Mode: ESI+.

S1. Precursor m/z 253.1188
(84.081 20) [C5H10N+]
(91.055 13) [C7H7+]
(103.053 9) [C8H7+]
(110.071 11)
(120.080 100) [C8H10N+]
(121.101 8) [C9H13+]
(133.090 10)
(134.097 8) [C9H12N+]
(148.111 26) [C10H14N+]
(149.062 7) [C9H9O2+]
(149.107 11) [C9H13N2+]
(150.089 8)
(152.072 9) [C8H10NO2+]
(161.105 8)
(162.054 16) [C9H8NO2+]
(163.124 23) [C10H15N2+]
(166.084 38)
(176.107 8) [C11H14NO+]
(192.102 13) [C11H14NO2+]
(206.116 8)
(251.136 11)
(251.174 14)
Call: Ion C12H17N2O4+, likely [M+H]+ of C12H16N2O4; structure open. A better scan would help confirm this. tR 1.1 min.

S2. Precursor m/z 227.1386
(82.064 8) [C5H8N+]
(84.081 100) [C5H10N+]
(108.084 11)
(110.070 16)
(118.065 7) [C8H8N+]
(136.075 8) [C8H10NO+]
(137.107 17) [C8H13N2+]
(142.084 7)
(145.075 8)
(149.071 9) [C8H9N2O+]
(149.107 8) [C9H13N2+]
(150.116 8)
(152.071 9) [C8H10NO2+]
(163.055 12)
(175.120 11)
(179.118 20) [C10H15N2O+]
(181.096 14) [C9H13N2O2+]
(181.134 8) [C10H17N2O+]
(209.130 8) [C11H17N2O2+]
(225.125 12)
(225.161 9)
(227.138 9) [C11H19N2O3+ precursor]
Call: Ion formula probably C11H19N2O3+. Likely class: Carboxylic acids and derivatives. A better scan would help confirm this. tR 0.5 min.

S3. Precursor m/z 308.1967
(84.082 10) [C5H10N+]
(110.070 8) [C5H8N3+]
(121.029 6) [C7H5O2+]
(129.103 9) [C6H13N2O+]
(130.086 6) [C6H12NO2+]
(136.099 4) [C5H14NO3+]
(137.107 81) [C8H13N2+]
(138.110 6)
(156.077 6) [C6H10N3O2+]
(158.097 5) [C11H12N+]
(163.124 6) [C10H15N2+]
(205.170 6) [C13H21N2+]
(220.181 14) [C13H22N3+]
(221.103 4)
(221.165 31) [C13H21N2O+]
(222.167 6)
(249.109 4)
(262.191 18) [C15H24N3O+]
(264.207 43) [C15H26N3O+]
(265.208 8)
(266.186 28) [C14H24N3O2+]
(308.197 100) [C16H26N3O3+ precursor]
Call: Ion formula probably C16H26N3O3+. A better scan would help confirm this. tR 1.5 min.

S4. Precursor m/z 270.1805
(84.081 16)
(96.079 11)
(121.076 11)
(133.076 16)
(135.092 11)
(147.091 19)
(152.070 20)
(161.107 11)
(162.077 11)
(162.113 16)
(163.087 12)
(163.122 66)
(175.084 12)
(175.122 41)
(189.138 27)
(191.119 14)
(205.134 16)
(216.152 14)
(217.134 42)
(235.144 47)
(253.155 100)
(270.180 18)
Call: Formula candidates: C13H24N3O3+ (89% of fragment height). The first would be C13H23N3O3 as [M+H]+. Under C13H24N3O3+: assigned ions: 253.155 C13H21N2O3+, 235.144 C13H19N2O2+, 217.134 C13H17N2O+, 216.152 C13H18N3+, 205.134 C12H17N2O+, 191.119 C11H15N2O+, 189.138 C12H17N2+, 175.122 C11H15N2+, 163.122 C10H15N2+, 162.113 C7H16NO3+, 161.107 C10H13N2+, 152.070 C8H10NO2+, 147.091 C9H11N2+, 135.092 C8H11N2+, 133.076 C8H9N2+, 121.076 C7H9N2+, 84.081 C5H10N+. Losses from the precursor: NH3 to 253.155, H2O + NH3 to 235.144. tR 0.7 min.

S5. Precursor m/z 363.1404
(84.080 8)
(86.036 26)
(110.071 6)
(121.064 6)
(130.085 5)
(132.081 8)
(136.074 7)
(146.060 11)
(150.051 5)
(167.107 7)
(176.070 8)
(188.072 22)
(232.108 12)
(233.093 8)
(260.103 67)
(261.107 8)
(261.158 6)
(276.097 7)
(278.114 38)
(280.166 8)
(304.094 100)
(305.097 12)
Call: Formula candidates: C14H23N2O9+ (96% of fragment height). Fragments with one fitting formula: 84.080 C5H10N+. tR 1.3 min.

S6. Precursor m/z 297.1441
(84.082 7) [C5H10N+]
(86.097 19) [C5H12N+]
(100.077 5) [C5H10NO+]
(108.044 71) [C6H6NO+]
(109.050 6)
(114.092 10) [C6H12NO+]
(120.080 18) [C8H10N+]
(123.082 7) [C8H11O+]
(124.038 6) [C6H6NO2+]
(126.055 45) [C6H8NO2+]
(136.076 15) [C8H10NO+]
(138.054 11) [C7H8NO2+]
(144.102 7) [C7H14NO2+]
(162.054 11)
(166.049 39) [C8H8NO3+]
(183.078 5) [C8H11N2O3+]
(204.162 7)
(229.155 5)
(237.106 6)
(251.139 61) [C13H19N2O3+]
(295.202 32)
(297.144 100) [C14H21N2O5+ precursor]
Call: Ion C14H21N2O5+, likely [M+H]+ of C14H20N2O5; structure open. Likely class: Carboxylic acids and derivatives. tR 2.2 min.

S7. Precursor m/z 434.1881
(127.087 18) [C6H11N2O+]
(151.087 8) [C8H11N2O+]
(159.059 7) [C6H11N2OS+]
(169.096 51)
(170.101 7)
(183.114 7) [C9H15N2O2+]
(201.069 42)
(235.056 11)
(240.171 7) [C12H22N3O2+]
(257.200 11) [C12H25N4O2+]
(266.099 8)
(272.141 8)
(289.166 8)
(304.115 5)
(306.128 12) [C15H20N3O2S+]
(323.157 26)
(374.166 9) [C15H28N5O2S2+]
(392.181 21) [C15H30N5O3S2+]
(393.185 5)
(416.178 12) [C17H30N5O3S2+]
(417.170 6)
(434.188 100) [C17H32N5O4S2+ precursor]
Call: Ion C17H32N5O4S2+, likely [M+H]+ of C17H31N5O4S2; structure open. tR 0.6 min.

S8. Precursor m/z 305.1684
(72.082 15) [C4H10N+]
(82.066 8) [C5H8N+]
(84.080 10) [C5H10N+]
(86.096 8) [C5H12N+]
(100.075 51) [C5H10NO+]
(110.071 26)
(116.069 10) [C5H10NO2+]
(123.082 8) [C8H11O+]
(126.090 9) [C7H12NO+]
(130.086 7) [C6H12NO2+]
(132.101 10) [C6H14NO2+]
(136.078 11) [C8H10NO+]
(137.106 100) [C8H13N2+]
(146.080 13) [C6H12NO3+]
(156.075 8)
(175.117 8)
(221.163 38)
(259.164 12) [C12H23N2O4+]
(262.187 14)
(264.206 50)
(266.187 32)
(290.179 8)
Call: Ion C13H25N2O6+, likely [M+H]+ of C13H24N2O6; structure open. tR 1.5 min.

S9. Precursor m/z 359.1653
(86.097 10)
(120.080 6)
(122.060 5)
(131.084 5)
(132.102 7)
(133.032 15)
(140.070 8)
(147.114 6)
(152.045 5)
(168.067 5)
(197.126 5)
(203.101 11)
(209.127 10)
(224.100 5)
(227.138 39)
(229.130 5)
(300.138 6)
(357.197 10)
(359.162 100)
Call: Formula candidates: C16H27N2O5S+ (85% of fragment height). Fragments with one fitting formula: 86.097 C5H12N+. Commonly read as 86.097 (leucine or isoleucine immonium), though other structures fit. tR 1.9 min.

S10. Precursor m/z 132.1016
(69.071 9) [C5H9+]
(80.050 7) [C5H6N+]
(84.081 11) [C5H10N+]
(86.097 100) [C5H12N+]
(91.056 5)
(92.048 5)
(93.055 9)
(108.068 6)
(109.074 9)
(110.083 5)
(115.055 4)
(121.074 9)
Call: Ion C6H14NO2+, likely [M+H]+ of C6H13NO2; structure open. Likely class: Carboxylic acids and derivatives. A better scan would help confirm this. tR 0.4 min.
Chance of each structure for C6H13NO2 [M+H]+: Isoleucine, CCC(C)C(N)C(=O)O 0.11; Leucine, CC(C)CC(N)C(=O)O 0.09; Norleucine, CCCCC(N)C(=O)O 0.04; not listed 0.76

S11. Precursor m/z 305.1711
(74.061 9) [C3H8NO+]
(82.066 11) [C5H8N+]
(84.082 17) [C5H10N+]
(86.097 18) [C5H12N+]
(100.076 100) [C5H10NO+]
(101.077 9)
(105.071 10) [C8H9+]
(110.068 8)
(112.113 13) [C7H14N+]
(132.103 24) [C6H14NO2+]
(137.107 78) [C8H13N2+]
(145.096 31)
(146.080 29) [C6H12NO3+]
(158.119 10) [C8H16NO2+]
(169.134 9) [C9H17N2O+]
(197.126 9)
(220.182 12)
(221.164 34)
(259.165 16) [C12H23N2O4+]
(262.194 12)
(264.208 51)
(266.187 23)
Call: Ion C13H25N2O6+, likely [M+H]+ of C13H24N2O6; structure open. tR 1.7 min.

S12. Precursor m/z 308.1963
(84.081 10) [C5H10N+]
(98.059 6) [C5H8NO+]
(110.070 18) [C5H8N3+]
(120.078 7) [C3H10N3O2+]
(121.027 5)
(122.062 5) [C7H8NO+]
(130.088 9) [C6H12NO2+]
(137.108 94) [C8H13N2+]
(138.054 6) [C7H8NO2+]
(138.110 6)
(150.056 7) [C8H8NO2+]
(150.113 6) [C6H16NO3+]
(156.075 8)
(178.089 7)
(220.180 11) [C13H22N3+]
(221.165 34) [C13H21N2O+]
(222.169 6)
(222.198 7) [C13H24N3+]
(262.190 15) [C15H24N3O+]
(264.207 62) [C15H26N3O+]
(266.185 28) [C14H24N3O2+]
(308.197 100) [C16H26N3O3+ precursor]
Call: Ion formula probably C16H26N3O3+. A better scan would help confirm this. tR 1.4 min.

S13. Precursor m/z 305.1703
(84.081 18) [C5H10N+]
(86.098 14) [C5H12N+]
(100.076 64) [C5H10NO+]
(105.071 8) [C8H9+]
(110.072 19)
(129.103 12) [C6H13N2O+]
(132.103 13) [C6H14NO2+]
(136.075 11) [C8H10NO+]
(137.107 100) [C8H13N2+]
(138.109 11)
(145.096 9) [C6H13N2O2+]
(146.082 19) [C6H12NO3+]
(213.159 8) [C11H21N2O2+]
(215.139 13) [C10H19N2O3+]
(221.165 45)
(222.196 10)
(259.162 9)
(262.189 15)
(264.206 60)
(265.207 8)
(266.185 34)
(305.167 11)
Call: Ion C13H25N2O6+, likely [M+H]+ of C13H24N2O6; structure open. tR 1.5 min.

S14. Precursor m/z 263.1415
(72.081 6) [C4H10N+]
(84.044 12) [C4H6NO+]
(84.080 7) [C5H10N+]
(86.097 24) [C5H12N+]
(109.065 9) [C7H9O+]
(120.081 15) [C8H10N+]
(123.083 7)
(132.080 6) [C9H10N+]
(137.060 100) [C8H9O2+]
(142.064 7) [C10H8N+]
(144.083 6) [C7H14NS+]
(146.060 6)
(159.091 8) [C10H11N2+]
(160.074 6)
(162.054 7)
(162.122 5)
(163.119 5)
(179.070 9)
(192.103 6)
(198.108 5)
(245.167 9)
(261.130 8)
Call: Ion C11H23N2O3S+, likely [M+H]+ of C11H22N2O3S; structure open. Likely class: Carboxylic acids and derivatives. A better scan would help confirm this. tR 1.6 min.

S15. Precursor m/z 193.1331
(84.081 4) [C5H10N+]
(95.061 2) [C5H7N2+]
(96.079 1)
(107.053 2)
(120.080 1) [C8H10N+]
(121.075 2) [C7H9N2+]
(130.064 2) [C9H8N+]
(130.087 1)
(132.079 1)
(133.077 2) [C8H9N2+]
(135.091 23) [C8H11N2+]
(136.098 11)
(146.059 1)
(146.095 2)
(148.111 2) [C10H14N+]
(149.108 9) [C9H13N2+]
(150.113 2)
(152.095 1)
(163.123 1) [C10H15N2+]
(175.123 14) [C11H15N2+]
(176.123 3)
(193.133 100) [C11H17N2O+ precursor]
Call: Ion formula probably C11H17N2O+. tR 0.5 min.

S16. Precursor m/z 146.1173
(70.066 14) [C4H8N+]
(84.081 74) [C5H10N+]
(85.088 50)
(91.056 13)
(100.112 100) [C6H14N+]
(101.117 6)
(103.055 13)
(105.047 5)
(107.052 5)
(117.055 7)
(118.063 7)
(119.048 15)
(120.080 8)
(121.075 14)
(127.038 5)
(128.104 8)
(130.066 6)
(131.072 5)
(132.075 5)
(133.074 6)
(135.091 13)
(136.075 6)
Call: Ion formula C7H16NO2+; adduct and structure open. Likely class: Carboxylic acids and derivatives. A better scan would help confirm this. tR 0.4 min.

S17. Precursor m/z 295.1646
(84.083 26)
(86.097 87) [C5H12N+]
(91.053 19) [C7H7+]
(97.065 21) [C6H9O+]
(108.044 100) [C6H6NO+]
(110.071 21)
(114.093 16) [C6H12NO+]
(120.081 75) [C8H10N+]
(122.061 18) [C7H8NO+]
(123.043 43) [C7H7O2+]
(123.080 16) [C8H11O+]
(126.054 76) [C6H8NO2+]
(136.040 13) [C7H6NO2+]
(136.075 58) [C8H10NO+]
(138.054 25) [C7H8NO2+]
(165.053 42) [C9H9O3+]
(166.053 41)
(166.088 27) [C9H12NO2+]
(182.081 14) [C9H12NO3+]
(204.160 17)
(237.108 29)
(251.141 75) [C13H19N2O3+]
Call: [M+H]+ of C15H22N2O4; a weak lead is H-Tyr-Leu-OH, CC(C)CC(NC(=O)C(N)Cc1ccc(O)cc1)C(=O)O or something close to it. Likely class: Carboxylic acids and derivatives. A better scan would help confirm this. tR 2.2 min.
Chance of each structure for C15H22N2O4 [M+H]+: H-Tyr-Leu-OH, CC(C)CC(NC(=O)C(N)Cc1ccc(O)cc1)C(=O)O 0.08; H-Tyr-Ile-OH, CCC(C)C(NC(=O)C(N)Cc1ccc(O)cc1)C(=O)O 0.05; H-Leu-Tyr-OH, CC(C)CC(N)C(=O)NC(Cc1ccc(O)cc1)C(=O)O 0.03; not listed 0.84

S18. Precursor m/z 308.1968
(84.081 26) [C5H10N+]
(86.098 11) [C5H12N+]
(110.071 17) [C5H8N3+]
(121.029 11) [C7H5O2+]
(126.056 12) [C6H8NO2+]
(134.061 11) [C8H8NO+]
(136.097 8) [C5H14NO3+]
(137.107 63) [C8H13N2+]
(138.110 10)
(150.056 22) [C8H8NO2+]
(151.037 10)
(156.077 12) [C6H10N3O2+]
(176.082 9) [C9H10N3O+]
(197.045 13)
(200.070 9)
(221.165 31) [C13H21N2O+]
(222.164 10)
(264.206 39) [C15H26N3O+]
(265.207 10)
(266.187 38) [C14H24N3O2+]
(290.187 8) [C16H24N3O2+]
(308.196 100) [C16H26N3O3+ precursor]
Call: Ion C16H26N3O3+, likely [M+H]+ of C16H25N3O3; structure open. A better scan would help confirm this. tR 1.3 min.

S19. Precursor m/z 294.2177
(72.081 4) [C4H10N+]
(84.081 20) [C5H10N+]
(100.075 4) [C5H10NO+]
(107.049 41) [C7H7O+]
(110.072 5) [C5H8N3+]
(120.081 17) [C8H10N+]
(123.093 5) [C7H11N2+]
(130.049 10)
(130.086 11) [C6H12NO2+]
(136.075 13) [C8H10NO+]
(149.058 10)
(165.055 4)
(175.120 4)
(206.117 100) [C12H16NO2+]
(207.120 9)
(207.149 7) [C12H19N2O+]
(277.189 10) [C16H25N2O2+]
(294.217 5) [C16H28N3O2+ precursor]
Call: Ion formula probably C16H28N3O2+. tR 0.6 min.
Chance of each structure for C16H27N3O2 [M+H]+: NCCCCNCCCNC(=O)CCc1ccc(O)cc1 (in silico) 0.14; not listed 0.86

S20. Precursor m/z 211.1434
(84.082 9) [C5H10N+]
(91.055 10) [C7H7+]
(94.065 7) [C6H8N+]
(103.054 16) [C8H7+]
(109.077 22) [C6H9N2+]
(120.081 6) [C8H10N+]
(121.067 18)
(123.092 5) [C7H11N2+]
(125.070 9) [C6H9N2O+]
(134.060 6) [C8H8NO+]
(135.092 8) [C8H11N2+]
(136.076 7) [C8H10NO+]
(137.105 8)
(148.076 6) [C9H10NO+]
(149.107 47) [C9H13N2+]
(150.115 71)
(151.119 13)
(163.122 18) [C10H15N2+]
(167.078 6)
(193.133 12) [C11H17N2O+]
(209.131 6)
(211.143 100) [C11H19N2O2+ precursor]
Call: Ion C11H19N2O2+, likely [M+H]+ of C11H18N2O2; structure open. tR 0.6 min.

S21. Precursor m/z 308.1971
(84.081 4) [C5H10N+]
(110.096 4) [C7H12N+]
(137.107 80) [C8H13N2+]
(138.111 10)
(150.114 5) [C6H16NO3+]
(163.121 4)
(205.170 5) [C13H21N2+]
(220.180 10) [C13H22N3+]
(221.165 30) [C13H21N2O+]
(222.169 5)
(222.196 4) [C13H24N3+]
(262.190 14) [C15H24N3O+]
(264.207 52) [C15H26N3O+]
(265.211 8)
(266.186 25) [C14H24N3O2+]
(267.190 4)
(290.184 4) [C16H24N3O2+]
(308.196 100) [C16H26N3O3+ precursor]
Call: Ion C16H26N3O3+, likely [M+H]+ of C16H25N3O3; structure open. A better scan would help confirm this. tR 1.9 min.

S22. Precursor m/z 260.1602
(70.064 6) [C4H8N+]
(83.060 30) [C4H7N2+]
(84.044 100) [C4H6NO+]
(84.081 26) [C5H10N+]
(86.096 55) [C5H12N+]
(87.100 5)
(109.064 5)
(111.044 6) [C6H7O2+]
(116.073 5)
(120.081 10) [C8H10N+]
(129.067 8) [C5H9N2O2+]
(129.102 5) [C6H13N2O+]
(130.068 6)
(130.085 5)
(132.101 31) [C6H14NO2+]
(152.106 9) [C9H14NO+]
(158.094 5) [C6H12N3O2+]
(163.095 5)
(196.144 19) [C10H18N3O+]
(197.128 18) [C10H17N2O2+]
(242.149 41) [C11H20N3O3+]
(243.136 6) [C11H19N2O4+]
Call: [M+H]+ of C11H21N3O4; a weak lead is Gln-Leu, CC(C)CC(NC(=O)C(N)CCC(N)=O)C(=O)O or something close to it. Likely class: Carboxylic acids and derivatives. tR 0.8 min.
Chance of each structure for C11H21N3O4 [M+H]+: Gln-Leu, CC(C)CC(NC(=O)C(N)CCC(N)=O)C(=O)O 0.52; Gln-Ile, CCC(C)C(NC(=O)C(N)CCC(N)=O)C(=O)O 0.05; not listed 0.43

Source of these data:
Source: Mus musculus
MS platform: maXis
Preparation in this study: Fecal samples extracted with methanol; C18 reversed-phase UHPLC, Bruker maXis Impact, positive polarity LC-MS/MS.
Extract: methanol
Method: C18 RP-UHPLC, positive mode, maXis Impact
Material: feces
Study: SEED Mouse Fecal
Keywords: mouse, fecal, SEED
